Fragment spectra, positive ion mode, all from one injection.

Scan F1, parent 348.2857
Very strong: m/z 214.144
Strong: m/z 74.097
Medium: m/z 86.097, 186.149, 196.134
Small ions: 86.097 C5H12N+, 74.097 C4H12N+. Often a marker: 86.097 (leucine or isoleucine immonium); isomers are possible. Candidate ion formulas, none certain: C17H38N3O4+ (58% of fragment height). RT 2.3 min.

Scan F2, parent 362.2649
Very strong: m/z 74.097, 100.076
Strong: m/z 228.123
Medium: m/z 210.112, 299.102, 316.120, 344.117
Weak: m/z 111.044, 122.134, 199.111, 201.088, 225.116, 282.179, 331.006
Small ions: 100.076 C5H10NO+, 74.097 C4H12N+. RT 2.3 min.

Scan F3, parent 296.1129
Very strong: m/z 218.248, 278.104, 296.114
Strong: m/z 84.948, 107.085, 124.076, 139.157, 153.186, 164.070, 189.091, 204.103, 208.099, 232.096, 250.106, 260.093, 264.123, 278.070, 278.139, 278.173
The ion is C14H18NO6+. RT 2.2 min.

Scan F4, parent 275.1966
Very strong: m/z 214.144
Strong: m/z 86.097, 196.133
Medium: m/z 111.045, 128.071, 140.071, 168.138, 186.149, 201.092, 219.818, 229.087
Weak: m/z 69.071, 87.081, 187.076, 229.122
C13H27N2O4+; most likely C13H26N2O4 as [M+H]+. No structure assigned. (p = 0.77). RT 2.3 min.
Annotated peaks: 69.071 C5H9+; 86.097 C5H12N+; 87.081 C5H11O+; 111.045 C6H7O2+; 128.071 C6H10NO2+; 140.071 C7H10NO2+; 168.138 C10H18NO+; 186.149 C10H20NO2+ (C3H7NO2 lost); 196.133 C11H18NO2+ (C2H9NO2 lost); 214.144 C11H20NO3+ (C2H7NO lost)

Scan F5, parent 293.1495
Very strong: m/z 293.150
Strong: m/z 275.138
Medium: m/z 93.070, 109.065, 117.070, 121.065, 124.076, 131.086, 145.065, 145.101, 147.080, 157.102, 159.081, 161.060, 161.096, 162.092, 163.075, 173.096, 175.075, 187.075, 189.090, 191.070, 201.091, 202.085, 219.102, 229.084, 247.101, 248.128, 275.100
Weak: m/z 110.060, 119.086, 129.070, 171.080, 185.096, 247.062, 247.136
Ion formula probably C15H21N2O4+. (p = 0.60). RT 2.3 min.
Annotated peaks: 93.070 C7H9+; 109.065 C7H9O+; 110.060 C6H8NO+; 117.070 C9H9+; 119.086 C9H11+; 121.065 C8H9O+; 124.076 C7H10NO+; 129.070 C10H9+; 131.086 C10H11+; 145.065 C10H9O+; 145.101 C11H13+; 147.080 C10H11O+; 157.102 C12H13+; 159.081 C11H11O+; 161.060 C10H9O2+; 161.096 C11H13O+; 162.092 C10H12NO+; 171.080 C12H11O+; 173.096 C12H13O+; 175.075 C11H11O2+; 187.075 C12H11O2+; 201.091 C13H13O2+ (C2H8N2O2 lost); 219.102 C13H15O3+ (C2H6N2O lost); 293.150 precursor

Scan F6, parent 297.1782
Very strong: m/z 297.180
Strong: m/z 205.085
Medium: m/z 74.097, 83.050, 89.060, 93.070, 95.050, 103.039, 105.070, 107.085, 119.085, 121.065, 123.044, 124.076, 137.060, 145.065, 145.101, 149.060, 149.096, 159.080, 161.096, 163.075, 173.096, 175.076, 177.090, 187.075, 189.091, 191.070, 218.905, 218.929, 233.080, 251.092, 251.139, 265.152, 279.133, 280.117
The ion is C13H26N2NaO4+. Another ion of the same compound would help confirm this. (p = 0.98). RT 2.3 min.
Annotated peaks: 74.097 C4H12N+; 83.050 C5H7O+; 89.060 C4H9O2+; 93.070 C7H9+; 95.050 C6H7O+; 103.039 C4H7O3+; 105.070 C8H9+; 107.085 C8H11+; 119.085 C9H11+; 121.065 C8H9O+; 123.044 C7H7O2+; 124.076 C7H10NO+; 137.060 C8H9O2+; 145.065 C10H9O+; 149.060 C9H9O2+; 149.096 C10H13O+; 161.096 C11H13O+; 163.075 C10H11O2+; 173.096 C12H13O+; 297.180 precursor

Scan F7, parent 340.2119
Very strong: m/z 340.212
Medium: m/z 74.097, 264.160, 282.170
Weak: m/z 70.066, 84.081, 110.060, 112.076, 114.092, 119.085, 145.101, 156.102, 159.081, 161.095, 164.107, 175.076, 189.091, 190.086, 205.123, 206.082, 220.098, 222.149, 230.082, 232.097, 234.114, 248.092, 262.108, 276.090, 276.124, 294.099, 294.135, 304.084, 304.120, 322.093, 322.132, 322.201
Ion formula probably C18H30NO5+. (p = 0.76). RT 2.3 min.
Annotated peaks: 70.066 C4H8N+; 74.097 C4H12N+; 84.081 C5H10N+; 110.060 C6H8NO+; 112.076 C6H10NO+; 114.092 C6H12NO+; 119.085 C9H11+; 145.101 C11H13+; 156.102 C8H14NO2+; 159.081 C11H11O+; 164.107 C10H14NO+; 175.076 C11H11O2+; 205.123 C13H17O2+; 222.149 C13H20NO2+; 264.160 C15H22NO3+ (C3H8O2 lost); 282.170 C15H24NO4+ (C3H6O lost); 322.201 C18H28NO4+ (H2O lost); 340.212 precursor

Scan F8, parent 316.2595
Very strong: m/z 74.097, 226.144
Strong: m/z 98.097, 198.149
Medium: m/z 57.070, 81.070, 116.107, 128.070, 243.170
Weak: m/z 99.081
Ion formula probably C16H34N3O3+. Another ion of the same compound would help confirm this. (p = 0.51). RT 2.3 min.
Annotated peaks: 57.070 C4H9+; 74.097 C4H12N+; 81.070 C6H9+; 98.097 C6H12N+; 99.081 C6H11O+; 116.107 C6H14NO+; 128.070 C6H10NO2+; 198.149 C11H20NO2+; 243.170 C12H23N2O3+ (C4H11N lost)

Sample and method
Source given for the study: environmental samples
Acquired on: Q Exactive HF
Study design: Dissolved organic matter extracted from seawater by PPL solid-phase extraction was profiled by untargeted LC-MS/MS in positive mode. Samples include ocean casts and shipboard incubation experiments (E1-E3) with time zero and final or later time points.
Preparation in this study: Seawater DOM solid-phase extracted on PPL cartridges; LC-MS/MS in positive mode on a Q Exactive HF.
Setting: incubation experiment E2
Method: LC-MS/MS positive mode, Q Exactive HF
Extract: PPL solid-phase extraction
Material: seawater dissolved organic matter
Title: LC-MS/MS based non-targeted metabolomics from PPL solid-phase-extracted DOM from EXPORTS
Tags: DOM, LC-MS/MS
